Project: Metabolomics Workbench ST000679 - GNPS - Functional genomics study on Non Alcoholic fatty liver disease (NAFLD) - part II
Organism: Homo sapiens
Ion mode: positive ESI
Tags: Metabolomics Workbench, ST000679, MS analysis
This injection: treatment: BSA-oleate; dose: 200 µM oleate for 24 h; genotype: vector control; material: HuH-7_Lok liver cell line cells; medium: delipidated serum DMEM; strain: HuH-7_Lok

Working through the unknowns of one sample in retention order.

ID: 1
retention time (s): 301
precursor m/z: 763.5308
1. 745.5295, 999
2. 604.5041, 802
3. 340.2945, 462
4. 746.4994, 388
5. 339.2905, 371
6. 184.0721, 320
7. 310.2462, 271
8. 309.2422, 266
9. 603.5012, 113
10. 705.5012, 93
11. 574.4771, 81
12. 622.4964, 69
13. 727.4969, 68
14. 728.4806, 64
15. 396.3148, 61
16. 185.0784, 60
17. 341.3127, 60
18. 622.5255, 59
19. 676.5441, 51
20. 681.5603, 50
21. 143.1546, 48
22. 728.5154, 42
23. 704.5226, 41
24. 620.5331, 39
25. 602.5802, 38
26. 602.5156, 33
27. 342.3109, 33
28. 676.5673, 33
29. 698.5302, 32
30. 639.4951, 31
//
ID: Best ion formula, uncertain: C40H77NO10P+. What was isolated is the M+1 isotope of that ion.

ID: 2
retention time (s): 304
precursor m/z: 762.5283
1. 603.5037, 999
2. 744.5249, 778
3. 184.0732, 272 C5H15NO4P+
4. 339.2881, 198 C21H39O3+
5. 675.5412, 123
6. 309.2437, 122 C19H33O3+
7. 573.4876, 105 C37H65O4+
8. 745.4991, 95 C40H74O10P+
9. 704.5084, 95
10. 341.3073, 82
11. 395.3168, 56 C24H43O4+
12. 602.5263, 45 C35H73NO4P+
13. 726.5017, 35
14. 463.3743, 32
15. 709.4809, 31
16. 621.4994, 30
//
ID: Best ion formula, uncertain: C40H77NO10P+. Likely class: Glycerophospholipids.

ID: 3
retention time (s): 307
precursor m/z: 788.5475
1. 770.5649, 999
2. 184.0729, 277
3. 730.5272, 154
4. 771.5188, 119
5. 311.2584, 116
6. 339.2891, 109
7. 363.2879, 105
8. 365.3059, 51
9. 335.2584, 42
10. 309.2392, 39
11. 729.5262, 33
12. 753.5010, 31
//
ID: Best ion formula, uncertain: C42H79NO10P+. This scan alone may not settle the call.

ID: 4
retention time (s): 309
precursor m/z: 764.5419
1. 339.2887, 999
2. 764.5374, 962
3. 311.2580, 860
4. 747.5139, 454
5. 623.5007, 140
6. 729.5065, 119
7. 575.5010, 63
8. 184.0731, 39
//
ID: Mass differences fit NH3 to 747.5139, H2O + NH3 to 729.5065. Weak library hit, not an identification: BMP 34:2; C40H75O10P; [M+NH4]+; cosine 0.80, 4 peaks.

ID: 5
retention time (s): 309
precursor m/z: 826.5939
1. 808.5834, 999 C46H83NO8P+
2. 826.5923, 846 C46H85NO9P+ precursor
3. 184.0727, 185 C5H15NO4P+
//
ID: C46H85NO9P+; most likely C46H84NO9P as [M+H]+. No structure assigned.

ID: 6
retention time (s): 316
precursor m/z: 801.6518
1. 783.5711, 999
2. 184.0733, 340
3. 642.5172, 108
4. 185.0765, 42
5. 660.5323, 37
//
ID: Best ion formula, uncertain: C45H90N2O7P+.

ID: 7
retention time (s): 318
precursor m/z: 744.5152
1. 744.5162, 999 C38H76NNaO9P+ precursor
2. 726.5052, 496 C38H74NNaO8P+
3. 585.4867, 267
4. 603.4962, 142 C36H68NaO5+
5. 184.0736, 70
6. 339.2892, 48 C21H39O3+
7. 685.4118, 34
8. 685.3812, 17
//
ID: Best ion formula, uncertain: C38H76NNaO9P+. Another ion of the same compound would help confirm this.

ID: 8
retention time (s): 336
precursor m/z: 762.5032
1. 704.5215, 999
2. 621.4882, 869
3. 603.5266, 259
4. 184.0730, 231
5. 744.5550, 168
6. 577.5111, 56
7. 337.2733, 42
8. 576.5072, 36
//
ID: The ion is C43H73NO8P+.

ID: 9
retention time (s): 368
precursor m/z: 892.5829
1. 615.5338, 999 C40H71O4+
2. 875.5632, 163 C46H84O13P+
3. 892.5922, 131 C46H87NO13P+ precursor
4. 834.5955, 36
//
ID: Probably PI 37:3, C46H83O13P, as [M+NH4]+.

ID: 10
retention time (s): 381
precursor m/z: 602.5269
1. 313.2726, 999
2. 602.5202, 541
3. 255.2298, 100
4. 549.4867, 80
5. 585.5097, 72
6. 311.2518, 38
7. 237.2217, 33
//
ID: Formula candidates: C37H68N3O3+ (score 0.26, explains 69%).

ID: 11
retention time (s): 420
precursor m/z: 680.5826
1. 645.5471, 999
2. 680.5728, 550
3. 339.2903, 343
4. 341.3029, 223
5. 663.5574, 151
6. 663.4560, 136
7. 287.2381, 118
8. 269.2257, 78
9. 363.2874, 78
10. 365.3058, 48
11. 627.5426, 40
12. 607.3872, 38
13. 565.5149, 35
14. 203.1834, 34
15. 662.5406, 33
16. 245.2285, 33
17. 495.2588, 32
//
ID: Mass differences fit NH3 to 663.5574, H2O + NH3 to 645.5471. Formula candidates: C41H78NO6+ (score 0.87, explains 67%). The first would be C41H74O6 as [M+NH4]+. Assuming C41H78NO6+: fragments: 663.5574 C41H75O6+, 645.5471 C41H73O5+, 365.3058 C23H41O3+, 363.2874 C23H39O3+, 341.3029 C21H41O3+, 339.2903 C21H39O3+, 287.2381 C20H31O+, 269.2257 C20H29+.

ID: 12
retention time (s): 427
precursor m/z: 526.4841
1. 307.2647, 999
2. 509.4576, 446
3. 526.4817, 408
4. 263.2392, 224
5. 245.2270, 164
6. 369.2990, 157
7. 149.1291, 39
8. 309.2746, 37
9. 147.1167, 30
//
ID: Best ion formula, uncertain: C32H64NO4+.

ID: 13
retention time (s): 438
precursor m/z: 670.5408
1. 670.5399, 999 C42H72NO5+ precursor
2. 325.2753, 648 C20H37O3+
3. 385.2724, 223 C25H37O3+
4. 311.2344, 79
5. 653.5123, 77 C42H69O5+
6. 635.5121, 66
7. 653.5326, 64
8. 293.2219, 59
9. 635.4835, 50
10. 653.4910, 46
11. 233.2253, 32 C17H29+
12. 251.2297, 31
13. 223.1585, 24
14. 635.6066, 24
15. 523.4794, 24
16. 143.0892, 21
//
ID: Best ion formula, uncertain: C42H72NO5+.

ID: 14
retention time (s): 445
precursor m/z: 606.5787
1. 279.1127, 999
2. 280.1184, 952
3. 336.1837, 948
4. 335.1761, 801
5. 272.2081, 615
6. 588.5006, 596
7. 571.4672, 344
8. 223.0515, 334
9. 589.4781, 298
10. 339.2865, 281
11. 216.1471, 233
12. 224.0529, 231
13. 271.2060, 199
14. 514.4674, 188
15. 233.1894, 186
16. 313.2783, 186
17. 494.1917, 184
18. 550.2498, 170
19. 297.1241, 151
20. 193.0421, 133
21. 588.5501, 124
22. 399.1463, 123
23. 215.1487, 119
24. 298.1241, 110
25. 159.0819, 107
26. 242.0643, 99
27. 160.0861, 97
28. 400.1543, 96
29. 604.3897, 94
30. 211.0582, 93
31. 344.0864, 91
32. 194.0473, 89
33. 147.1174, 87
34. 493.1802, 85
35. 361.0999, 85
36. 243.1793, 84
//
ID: Low-mass fragments fit 160.0861 C9H10N3+, 147.1174 C11H15+.

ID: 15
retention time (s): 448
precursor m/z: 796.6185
1. 655.5645, 999
2. 369.3366, 103 C23H45O3+
3. 184.0726, 38
//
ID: Probably PC O-36:1, C44H88NO7P, as [M+Na]+. Another ion of the same compound would help confirm this.

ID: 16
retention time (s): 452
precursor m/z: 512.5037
1. 512.5037, 999 C32H66NO3+ precursor
2. 283.2646, 125 C18H35O2+
3. 256.2646, 119 C16H34NO+
4. 310.2818, 65
5. 309.2780, 48
6. 372.3238, 11
7. 274.2773, 10
8. 327.2034, 10
9. 311.2991, 9
10. 510.8523, 6
11. 266.2606, 6
12. 371.3182, 6
13. 510.8762, 6
14. 228.2303, 5
//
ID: The ion is C32H66NO3+. This scan alone may not settle the call.
